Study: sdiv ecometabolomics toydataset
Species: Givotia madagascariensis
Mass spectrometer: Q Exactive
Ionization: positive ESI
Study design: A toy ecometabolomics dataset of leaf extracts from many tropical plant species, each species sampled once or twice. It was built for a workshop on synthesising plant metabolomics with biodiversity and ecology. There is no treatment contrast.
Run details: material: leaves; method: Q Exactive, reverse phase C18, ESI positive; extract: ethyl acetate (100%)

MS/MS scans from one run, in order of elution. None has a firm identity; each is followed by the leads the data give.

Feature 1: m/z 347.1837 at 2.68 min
347.1827 100 precursor, 315.1564 95 C17H24NaO4+ loss of CH4O, 286.9319 36, 231.0990 34 C12H16NaO3+, 259.1310 13 C14H20NaO3+ loss of C4H8O2, 271.1294 12, 268.9224 9, 258.9379 7, 329.1727 7 C18H26NaO4+ loss of H2O, 177.0877 2, 107.0858 2, 287.1629 2, 175.0728 2.
Assignment: Ion formula probably C18H28NaO5+. This scan alone may not settle the call.

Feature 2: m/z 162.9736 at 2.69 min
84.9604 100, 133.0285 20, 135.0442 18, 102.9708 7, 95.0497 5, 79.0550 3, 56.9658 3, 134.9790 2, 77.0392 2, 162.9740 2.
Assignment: Likely calcium adduct ion: CaC3H7O3S+.

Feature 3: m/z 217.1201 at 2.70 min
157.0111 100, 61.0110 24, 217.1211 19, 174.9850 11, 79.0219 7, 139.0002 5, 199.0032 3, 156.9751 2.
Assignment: The ion is C12H18NaO2+. Another ion of the same compound would help confirm this. Some main peaks are unassigned, so the spectrum may be mixed.

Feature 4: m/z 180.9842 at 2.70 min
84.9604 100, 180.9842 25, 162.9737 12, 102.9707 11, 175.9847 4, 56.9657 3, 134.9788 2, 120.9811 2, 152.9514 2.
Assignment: Likely inorganic or metal-containing ion.

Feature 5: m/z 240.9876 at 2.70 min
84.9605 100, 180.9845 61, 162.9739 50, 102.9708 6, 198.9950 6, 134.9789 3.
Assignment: Likely inorganic or metal-containing ion.

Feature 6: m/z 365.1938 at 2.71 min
365.1960 100 precursor, 177.0889 73 C9H14NaO2+, 277.1418 48 C14H22NaO4+ loss of C4H8O2, 245.1151 42 C13H18NaO3+, 333.1671 11 C17H26NaO5+ loss of CH4O, 161.0578 9 C8H10NaO2+, 259.1298 7, 273.1472 5 C15H22NaO3+ loss of C3H8O3, 331.1885 4, 323.9083 4, 231.1369 3 C13H20NaO2+, 191.1053 3, 189.0898 3, 235.0953 3, 135.0424 2, 133.0627 2, 305.2067 2, 178.0959 2, 56.9658 2, 54.0245 2.
Assignment: Ion C18H30NaO6+, likely [M+Na]+ of C18H30O6; structure open. This scan alone may not settle the call.

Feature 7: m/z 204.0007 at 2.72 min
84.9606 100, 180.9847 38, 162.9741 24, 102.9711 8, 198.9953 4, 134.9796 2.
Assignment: Likely inorganic or metal-containing ion.

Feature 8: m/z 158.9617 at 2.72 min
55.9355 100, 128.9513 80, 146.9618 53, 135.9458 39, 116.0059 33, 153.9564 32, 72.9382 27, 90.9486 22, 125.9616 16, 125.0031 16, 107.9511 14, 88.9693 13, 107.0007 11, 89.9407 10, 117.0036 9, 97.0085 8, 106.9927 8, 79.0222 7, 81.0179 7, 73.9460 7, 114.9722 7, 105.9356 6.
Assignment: Likely inorganic or metal-containing ion. This scan alone may not settle the call.

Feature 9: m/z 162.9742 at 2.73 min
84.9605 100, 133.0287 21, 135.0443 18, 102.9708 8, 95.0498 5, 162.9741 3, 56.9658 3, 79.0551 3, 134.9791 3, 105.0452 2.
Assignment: Likely calcium adduct ion: CaC3H7O3S+.

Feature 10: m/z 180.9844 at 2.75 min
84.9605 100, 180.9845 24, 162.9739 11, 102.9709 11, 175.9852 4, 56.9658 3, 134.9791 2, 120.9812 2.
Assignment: Likely inorganic or metal-containing ion.

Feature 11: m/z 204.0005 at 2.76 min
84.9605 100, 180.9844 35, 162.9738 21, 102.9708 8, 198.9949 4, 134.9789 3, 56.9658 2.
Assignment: Likely inorganic or metal-containing ion.

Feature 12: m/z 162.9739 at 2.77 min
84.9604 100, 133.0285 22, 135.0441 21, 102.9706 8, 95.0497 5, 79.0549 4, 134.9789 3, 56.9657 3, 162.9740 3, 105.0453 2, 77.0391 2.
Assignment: Likely calcium adduct ion: CaC3H7O3S+.

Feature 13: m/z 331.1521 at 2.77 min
231.0992 100 C12H16NaO3+, 331.1512 63 precursor, 245.1142 21, 98.9847 14, 270.9556 10, 109.0266 8 C4H6NaO2+, 61.0115 3.
Assignment: Ion formula probably C17H24NaO5+.

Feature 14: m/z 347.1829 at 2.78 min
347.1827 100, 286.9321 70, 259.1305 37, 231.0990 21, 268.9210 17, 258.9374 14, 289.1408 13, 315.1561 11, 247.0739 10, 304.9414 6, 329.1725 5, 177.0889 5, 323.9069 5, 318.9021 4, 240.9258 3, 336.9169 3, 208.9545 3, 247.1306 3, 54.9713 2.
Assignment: Ion formula probably C18H28NaO5+. This scan alone may not settle the call.

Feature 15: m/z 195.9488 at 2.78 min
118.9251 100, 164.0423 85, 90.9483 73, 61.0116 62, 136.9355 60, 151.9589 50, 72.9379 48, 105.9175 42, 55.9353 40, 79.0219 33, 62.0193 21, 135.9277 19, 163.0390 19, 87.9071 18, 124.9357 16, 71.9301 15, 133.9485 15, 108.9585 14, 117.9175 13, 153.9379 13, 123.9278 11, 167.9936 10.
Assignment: Likely inorganic or metal-containing ion.

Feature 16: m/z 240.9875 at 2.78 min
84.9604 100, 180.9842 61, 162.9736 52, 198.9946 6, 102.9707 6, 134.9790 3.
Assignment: Likely inorganic or metal-containing ion.

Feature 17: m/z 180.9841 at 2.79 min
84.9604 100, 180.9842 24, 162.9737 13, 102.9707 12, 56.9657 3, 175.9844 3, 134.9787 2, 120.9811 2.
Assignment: Likely inorganic or metal-containing ion.

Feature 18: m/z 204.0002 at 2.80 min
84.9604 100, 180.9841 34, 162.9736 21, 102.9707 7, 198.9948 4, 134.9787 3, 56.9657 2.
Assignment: Likely inorganic or metal-containing ion.

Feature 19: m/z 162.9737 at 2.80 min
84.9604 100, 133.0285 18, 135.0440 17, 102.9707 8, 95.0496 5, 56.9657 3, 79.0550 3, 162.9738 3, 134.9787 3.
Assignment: Likely calcium adduct ion: CaC3H7O3S+.

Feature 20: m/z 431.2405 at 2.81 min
431.2412 100 precursor, 399.2138 29 C22H32NaO5+ loss of CH4O, 315.1565 19 C17H24NaO4+, 231.0988 13, 261.1461 12 C14H22NaO3+, 413.2307 7 C23H34NaO5+ loss of H2O, 378.9526 3, 355.1879 3 C20H28NaO4+ loss of C3H8O2, 233.1150 3 C12H18NaO3+, 343.1898 3 C19H28NaO4+ loss of C4H8O2, 378.9138 3, 119.0859 2 C9H11+, 399.2631 2, 275.1243 2, 259.1312 2 C14H20NaO3+, 198.8974 1, 200.0945 1, 72.9513 1, 59.9867 1, 105.0696 1 C8H9+, 235.0261 1.
Assignment: Ion formula probably C23H36NaO6+.

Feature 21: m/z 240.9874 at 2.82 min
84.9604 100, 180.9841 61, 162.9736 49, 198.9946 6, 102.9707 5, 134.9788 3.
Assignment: Likely inorganic or metal-containing ion.

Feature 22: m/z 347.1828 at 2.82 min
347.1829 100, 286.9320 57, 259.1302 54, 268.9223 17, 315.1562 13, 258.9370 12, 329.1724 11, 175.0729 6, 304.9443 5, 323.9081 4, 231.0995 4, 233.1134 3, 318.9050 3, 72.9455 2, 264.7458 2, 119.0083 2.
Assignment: Ion formula probably C18H28NaO5+. This scan alone may not settle the call.
